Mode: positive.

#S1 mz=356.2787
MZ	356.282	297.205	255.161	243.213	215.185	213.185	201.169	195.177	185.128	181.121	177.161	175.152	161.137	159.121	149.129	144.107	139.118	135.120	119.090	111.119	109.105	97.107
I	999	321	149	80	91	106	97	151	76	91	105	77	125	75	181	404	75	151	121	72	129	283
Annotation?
Losses from the precursor: C3H9N to 297.205. Elutes at 5.0 min.

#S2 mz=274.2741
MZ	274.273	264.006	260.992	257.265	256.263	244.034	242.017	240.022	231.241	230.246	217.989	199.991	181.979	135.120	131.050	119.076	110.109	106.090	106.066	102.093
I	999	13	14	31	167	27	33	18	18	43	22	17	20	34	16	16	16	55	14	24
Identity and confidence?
The ion is C16H36NO2+. Elutes at 4.7 min.

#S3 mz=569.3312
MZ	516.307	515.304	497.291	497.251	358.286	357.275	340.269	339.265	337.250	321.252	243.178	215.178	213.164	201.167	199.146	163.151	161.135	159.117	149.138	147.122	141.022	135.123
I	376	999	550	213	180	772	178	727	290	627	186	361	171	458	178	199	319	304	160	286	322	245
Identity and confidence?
The ion is C30H49O10+. Much of the strong signal is not assigned to this ion. Elutes at 4.9 min.

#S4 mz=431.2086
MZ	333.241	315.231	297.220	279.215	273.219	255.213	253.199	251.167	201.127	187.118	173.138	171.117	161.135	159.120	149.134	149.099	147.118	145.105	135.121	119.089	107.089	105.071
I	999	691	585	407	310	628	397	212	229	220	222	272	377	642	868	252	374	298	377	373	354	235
annotation	C21H33O3+ (loss of H2O4S)	-	-	-	C19H29O+	C16H31S+	C16H29S+	C12H27O3S+	C14H17O+	-	-	C13H15+	C9H21S+	C9H19S+	-	C7H17OS+	C11H15+	C8H17S+	-	C6H15S+	-	C8H9+
Annotation?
C21H35O7S+; most likely C21H34O7S as [M+H]+. No structure assigned. Estimated probability 0.71. Elutes at 3.9 min.

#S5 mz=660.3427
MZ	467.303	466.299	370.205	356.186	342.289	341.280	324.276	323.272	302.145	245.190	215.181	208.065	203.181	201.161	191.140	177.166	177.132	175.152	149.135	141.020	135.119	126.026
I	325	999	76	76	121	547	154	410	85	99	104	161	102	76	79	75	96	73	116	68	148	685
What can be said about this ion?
Tentatively Taurolithocholic acid 3-glucuronide, CC(CCC(=O)NCCS(=O)(=O)O)C1CCC2C3CCC4CC(OC5OC(C(=O)O)C(O)C(O)C5O)CCC4(C)C3CCC12C or a related isomer (C32H53NO11S, [M+H]+). Elutes at 4.2 min.

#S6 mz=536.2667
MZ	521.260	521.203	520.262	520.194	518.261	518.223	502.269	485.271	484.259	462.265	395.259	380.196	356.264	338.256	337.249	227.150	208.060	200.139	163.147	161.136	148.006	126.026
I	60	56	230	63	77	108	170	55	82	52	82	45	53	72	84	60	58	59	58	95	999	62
annotation	-	-	-	-	-	-	-	-	-	C24H41NNaO4S+ (loss of C2H2O3)	-	-	-	-	C22H34NaO+	-	C10H10NO4+	-	C12H19+	C9H21S+	C4H6NO3S+	-
What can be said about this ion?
Ion formula probably C26H43NNaO7S+. Class: Steroids and steroid derivatives. Estimated probability 0.54. Elutes at 4.1 min.

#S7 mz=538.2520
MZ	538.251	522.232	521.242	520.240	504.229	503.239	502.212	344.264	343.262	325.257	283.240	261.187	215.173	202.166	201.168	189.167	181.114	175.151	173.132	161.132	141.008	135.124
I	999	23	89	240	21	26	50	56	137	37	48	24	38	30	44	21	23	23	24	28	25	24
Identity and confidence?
Losses from the precursor: H2O to 520.240. Low-mass fragments fit 173.132 C13H17+, 161.132 C12H17+. Elutes at 4.6 min.

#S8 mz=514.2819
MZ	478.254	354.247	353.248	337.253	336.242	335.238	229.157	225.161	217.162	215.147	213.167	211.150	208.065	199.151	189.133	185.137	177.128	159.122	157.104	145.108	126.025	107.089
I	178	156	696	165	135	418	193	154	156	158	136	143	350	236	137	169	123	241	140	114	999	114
annotation	-	-	C24H33O2+	-	-	-	C16H21O+	-	C12H25OS+	-	C13H25S+	-	C7H14NO4S+	C12H23S+	-	-	-	-	C9H17S+	-	-	-
What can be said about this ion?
The ion is C26H44NO7S+. Class: Steroids and steroid derivatives. Estimated probability 0.99. Elutes at 4.0 min.
Possible structures for C26H43NO7S [M+H]+ (probability): 0.04 7-oxo-taurodeoxycholate, CC(CCC(=O)NCCS(=O)(=O)O)C1CCC2C3C(=O)CC4CC(O)CCC4(C)C3CC(O)C12C | 0.03 CC(CCC(=O)NCCS(=O)(=O)O)C1CCC2(O)C3C(=O)CC4CC(O)CCC4(C)C3CCC12C (in silico) | 0.03 CC(CCC(=O)NCCS(=O)(=O)O)C1CCC2C3C(O)C(O)C4CC(=O)CCC4(C)C3CCC12C (in silico) | 0.90 other

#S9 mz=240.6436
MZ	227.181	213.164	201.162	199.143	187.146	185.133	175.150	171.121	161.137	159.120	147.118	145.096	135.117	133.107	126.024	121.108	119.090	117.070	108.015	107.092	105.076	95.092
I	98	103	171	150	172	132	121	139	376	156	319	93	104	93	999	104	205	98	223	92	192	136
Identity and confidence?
Not annotated. Elutes at 4.3 min.

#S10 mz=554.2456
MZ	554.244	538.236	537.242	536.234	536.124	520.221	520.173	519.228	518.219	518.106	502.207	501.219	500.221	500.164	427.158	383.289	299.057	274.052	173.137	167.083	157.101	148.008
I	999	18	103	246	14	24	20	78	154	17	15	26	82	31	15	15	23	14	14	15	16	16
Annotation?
Formula candidates: C30H34F2N3O5+ 0.17. Losses from the precursor: H2O to 536.234. Low-mass fragments fit 157.101 C12H13+. Elutes at 3.9 min.

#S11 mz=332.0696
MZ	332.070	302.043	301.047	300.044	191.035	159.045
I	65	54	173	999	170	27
annotation	precursor	-	-	C14H10N3O3S+ (loss of CH4O)	C10H7O4+	-
Identity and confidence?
Tentatively COC(=O)Nc1nc2ccc(S(=O)(=O)c3ccccc3)cc2[nH]1 (C15H13N3O4S, [M+H]+). Estimated probability 0.62. Elutes at 4.0 min.
Possible structures for C15H13N3O4S [M+H]+ (probability): 0.62 COC(=O)Nc1nc2ccc(S(=O)(=O)c3ccccc3)cc2[nH]1 | 0.38 other

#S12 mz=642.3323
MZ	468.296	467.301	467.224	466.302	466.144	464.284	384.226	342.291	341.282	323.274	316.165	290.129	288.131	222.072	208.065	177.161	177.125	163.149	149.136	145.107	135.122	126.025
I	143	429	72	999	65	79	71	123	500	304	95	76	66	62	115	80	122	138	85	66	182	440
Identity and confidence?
Losses from the precursor: C6H8O6 to 466.302. Low-mass fragments fit 163.149 C12H19+. Elutes at 4.7 min.

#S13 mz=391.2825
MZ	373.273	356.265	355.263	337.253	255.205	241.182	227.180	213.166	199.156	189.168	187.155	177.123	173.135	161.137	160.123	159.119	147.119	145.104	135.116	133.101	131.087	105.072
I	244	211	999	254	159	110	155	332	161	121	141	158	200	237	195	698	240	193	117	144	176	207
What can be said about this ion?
C24H39O4+; most likely C24H38O4 as [M+H]+. No structure assigned. Much of the strong signal is not assigned to this ion. Elutes at 5.2 min.

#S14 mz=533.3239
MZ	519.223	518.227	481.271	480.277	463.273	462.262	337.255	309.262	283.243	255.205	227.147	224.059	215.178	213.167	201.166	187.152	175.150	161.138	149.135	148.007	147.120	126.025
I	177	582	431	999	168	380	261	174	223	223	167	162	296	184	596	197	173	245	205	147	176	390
annotation	-	-	C25H41N2O5S+ (loss of CH8O2)	C26H42NO5S+ (loss of 2 H2O + NH3)	C23H43O7S+ (loss of C3H6N2)	-	C21H37OS+	C20H37S+	-	-	C13H23OS+	C7H14NO5S+	-	C13H25S+	C12H25S+	C11H23S+	-	-	-	C4H6NO3S+	C8H19S+	C5H6N2S+•
Best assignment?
Tentatively CC(CC(O)C(=O)NCCS(=O)(=O)O)C1CCC2C3C(O)CC4CC(O)CCC4(C)C3CCC12C (C26H45NO7S, [M+NH4]+). Class: Steroids and steroid derivatives. Estimated probability 0.56. Elutes at 4.3 min.
Possible structures for C26H45NO7S [M+NH4]+ (probability): 0.56 CC(CC(O)C(=O)NCCS(=O)(=O)O)C1CCC2C3C(O)CC4CC(O)CCC4(C)C3CCC12C | 0.03 CC(O)(CCC(=O)NCCS(=O)(=O)O)C1CCC2C3C(O)CC4CC(O)CCC4(C)C3CCC21C (in silico) | 0.41 other

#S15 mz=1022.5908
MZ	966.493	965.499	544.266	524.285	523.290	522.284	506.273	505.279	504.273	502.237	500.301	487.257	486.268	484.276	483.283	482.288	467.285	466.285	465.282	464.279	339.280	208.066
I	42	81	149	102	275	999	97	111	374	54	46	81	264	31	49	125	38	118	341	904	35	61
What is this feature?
Ion formula probably C52H90N2NaO12S2+. What was isolated is the M+1 isotope of that ion. Estimated probability 0.75. Elutes at 4.7 min.

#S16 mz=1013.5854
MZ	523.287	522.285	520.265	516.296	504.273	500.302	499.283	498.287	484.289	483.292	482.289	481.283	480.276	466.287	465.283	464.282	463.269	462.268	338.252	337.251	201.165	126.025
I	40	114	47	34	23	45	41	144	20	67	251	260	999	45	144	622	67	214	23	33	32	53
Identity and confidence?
Ion formula probably C52H89N2O13S2+. Another ion of the same compound would help confirm this. Estimated probability 0.65. Elutes at 4.3 min.

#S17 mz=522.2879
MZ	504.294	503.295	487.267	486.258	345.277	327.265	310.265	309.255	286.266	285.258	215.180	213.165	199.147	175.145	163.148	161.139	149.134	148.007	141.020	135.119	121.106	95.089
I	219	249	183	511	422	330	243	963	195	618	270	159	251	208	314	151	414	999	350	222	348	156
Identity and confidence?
Ion formula probably C26H45NNaO6S+. A better scan would help confirm this. Elutes at 5.2 min.

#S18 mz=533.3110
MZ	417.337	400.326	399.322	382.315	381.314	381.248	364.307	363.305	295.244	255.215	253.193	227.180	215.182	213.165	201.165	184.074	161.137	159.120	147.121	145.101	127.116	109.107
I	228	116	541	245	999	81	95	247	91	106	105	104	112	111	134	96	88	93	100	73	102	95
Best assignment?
Ion formula probably C27H49O8S+. A better scan would help confirm this. Much of the strong signal is not assigned to this ion. Elutes at 4.9 min.

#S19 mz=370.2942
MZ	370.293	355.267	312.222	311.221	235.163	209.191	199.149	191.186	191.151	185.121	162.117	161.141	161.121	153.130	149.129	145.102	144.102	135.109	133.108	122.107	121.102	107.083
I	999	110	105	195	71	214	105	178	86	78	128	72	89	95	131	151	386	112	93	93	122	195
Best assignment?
Ion formula probably C21H40NO4+. Elutes at 5.2 min.

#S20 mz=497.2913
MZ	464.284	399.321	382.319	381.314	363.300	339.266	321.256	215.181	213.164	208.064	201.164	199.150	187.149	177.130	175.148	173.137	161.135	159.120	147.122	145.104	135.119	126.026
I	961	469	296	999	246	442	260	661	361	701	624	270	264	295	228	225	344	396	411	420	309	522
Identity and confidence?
The ion is C27H45O6S+. A better scan would help confirm this. Elutes at 4.9 min.

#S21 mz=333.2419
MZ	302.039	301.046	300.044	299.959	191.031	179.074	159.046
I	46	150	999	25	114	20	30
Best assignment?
Ion formula probably C21H33O3+. A better scan would help confirm this. Much of the strong signal is not assigned to this ion. Elutes at 3.9 min.

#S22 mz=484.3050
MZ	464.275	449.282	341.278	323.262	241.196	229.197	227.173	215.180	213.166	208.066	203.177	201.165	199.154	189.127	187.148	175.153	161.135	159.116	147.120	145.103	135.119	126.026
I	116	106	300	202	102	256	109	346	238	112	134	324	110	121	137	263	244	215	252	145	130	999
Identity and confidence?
Low-mass fragments fit 159.116 C12H15+. Elutes at 5.0 min.

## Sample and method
Source given for the study: animalia
MS platform: maXis
Preparation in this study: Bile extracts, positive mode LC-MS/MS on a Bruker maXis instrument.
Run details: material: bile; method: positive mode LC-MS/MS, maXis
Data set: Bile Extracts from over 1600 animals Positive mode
